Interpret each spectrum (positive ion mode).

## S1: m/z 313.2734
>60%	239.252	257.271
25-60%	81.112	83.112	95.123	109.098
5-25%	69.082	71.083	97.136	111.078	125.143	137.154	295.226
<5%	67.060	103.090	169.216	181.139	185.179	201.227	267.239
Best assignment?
The ion is C19H37O3+. This scan alone may not settle the call. Some main peaks are unassigned, so the spectrum may be mixed. Retention time: 23.5 min.

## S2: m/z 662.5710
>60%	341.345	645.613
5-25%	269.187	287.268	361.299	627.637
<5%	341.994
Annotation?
The ion is C41H76NO5+. This scan alone may not settle the call. Some main peaks are unassigned, so the spectrum may be mixed. Retention time: 23.5 min.

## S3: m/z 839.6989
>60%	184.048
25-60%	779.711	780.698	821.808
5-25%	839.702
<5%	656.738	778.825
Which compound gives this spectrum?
Tentative composition C49H96N2O6P+. This scan alone may not settle the call. Retention time: 23.5 min.

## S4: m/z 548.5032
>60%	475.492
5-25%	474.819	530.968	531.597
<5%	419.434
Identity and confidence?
The ion is C35H66NO3+. This scan alone may not settle the call. Retention time: 23.6 min.

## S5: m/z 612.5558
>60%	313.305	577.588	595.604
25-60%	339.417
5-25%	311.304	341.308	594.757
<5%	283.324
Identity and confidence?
Tentative composition C37H74NO5+. Some main peaks are unassigned, so the spectrum may be mixed. Retention time: 23.6 min.

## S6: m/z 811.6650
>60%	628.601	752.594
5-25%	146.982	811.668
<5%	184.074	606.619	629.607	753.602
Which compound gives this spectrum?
Probably SM 40:0;O2, C45H93N2O6P, as [M+Na]+. (p = 0.77). Retention time: 23.8 min.
Annotated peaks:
  146.982 = C2H5NaO4P+
  752.594 = C42H84NNaO6P+ loss of C3H9N
  811.668 = precursor

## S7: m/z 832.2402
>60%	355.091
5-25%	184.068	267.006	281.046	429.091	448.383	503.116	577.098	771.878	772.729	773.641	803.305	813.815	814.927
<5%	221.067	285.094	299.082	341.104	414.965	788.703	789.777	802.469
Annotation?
Reads as siloxane background ion. This scan alone may not settle the call. (p = 0.93). Retention time: 23.9 min.

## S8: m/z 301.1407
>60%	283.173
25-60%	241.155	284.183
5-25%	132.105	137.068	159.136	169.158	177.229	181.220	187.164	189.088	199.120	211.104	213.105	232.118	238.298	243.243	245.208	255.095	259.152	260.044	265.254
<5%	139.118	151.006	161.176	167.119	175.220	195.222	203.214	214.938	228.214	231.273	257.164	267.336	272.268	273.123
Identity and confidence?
Tentative composition C16H22NaO4+. Retention time: 23.9 min.

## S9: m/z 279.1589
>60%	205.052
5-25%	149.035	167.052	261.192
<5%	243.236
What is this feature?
The ion is C16H23O4+. This scan alone may not settle the call. Some main peaks are unassigned, so the spectrum may be mixed. Retention time: 23.9 min.

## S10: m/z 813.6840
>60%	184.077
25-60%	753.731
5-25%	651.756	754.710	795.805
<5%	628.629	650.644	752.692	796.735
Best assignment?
The ion is C47H94N2O6P+. This scan alone may not settle the call. Retention time: 23.9 min.

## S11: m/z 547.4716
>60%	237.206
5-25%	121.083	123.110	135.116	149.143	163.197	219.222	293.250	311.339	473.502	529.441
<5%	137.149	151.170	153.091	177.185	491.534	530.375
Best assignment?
Tentative composition C35H63O4+. This scan alone may not settle the call. Retention time: 24.0 min.

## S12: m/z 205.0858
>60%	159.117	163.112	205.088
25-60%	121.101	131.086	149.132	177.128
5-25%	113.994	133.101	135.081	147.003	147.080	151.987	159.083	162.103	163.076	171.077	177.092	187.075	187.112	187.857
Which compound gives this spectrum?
The ion is C12H13O3+. This scan alone may not settle the call. Retention time: 24.1 min.

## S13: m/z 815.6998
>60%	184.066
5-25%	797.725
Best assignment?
Tentative composition C47H96N2O6P+. Retention time: 24.1 min.

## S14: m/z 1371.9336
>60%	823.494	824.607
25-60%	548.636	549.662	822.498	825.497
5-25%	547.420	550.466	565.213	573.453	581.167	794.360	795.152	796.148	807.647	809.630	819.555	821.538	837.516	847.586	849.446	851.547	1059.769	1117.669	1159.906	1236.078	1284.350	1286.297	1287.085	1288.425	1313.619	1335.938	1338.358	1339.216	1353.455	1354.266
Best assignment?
Tentative composition C75H137O17P2+. Another ion of the same compound would help confirm this. Some main peaks are unassigned, so the spectrum may be mixed. Retention time: 24.1 min.

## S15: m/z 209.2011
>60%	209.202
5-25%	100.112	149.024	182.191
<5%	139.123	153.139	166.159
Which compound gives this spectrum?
C13H25N2+; most likely C13H24N2 as [M+H]+. No structure assigned. (p = 0.81). Retention time: 24.1 min.
Annotated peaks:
  100.112 = C6H14N+
  139.123 = C8H15N2+ loss of C5H10
  153.139 = C9H17N2+ loss of C4H8
  166.159 = C11H20N+ loss of C2H5N
  182.191 = C12H24N+ loss of HCN
  209.202 = precursor

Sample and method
Organism: Homo sapiens
Instrument: LTQ Orbitrap Velos
Preparation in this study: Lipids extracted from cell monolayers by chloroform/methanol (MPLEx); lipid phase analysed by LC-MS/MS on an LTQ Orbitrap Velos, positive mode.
Time: 8 h
Material: hepatocarcinoma cell line cells
Extract: chloroform/methanol lipid phase (MPLEx)
Treatment: mock infection (no virus)
Method: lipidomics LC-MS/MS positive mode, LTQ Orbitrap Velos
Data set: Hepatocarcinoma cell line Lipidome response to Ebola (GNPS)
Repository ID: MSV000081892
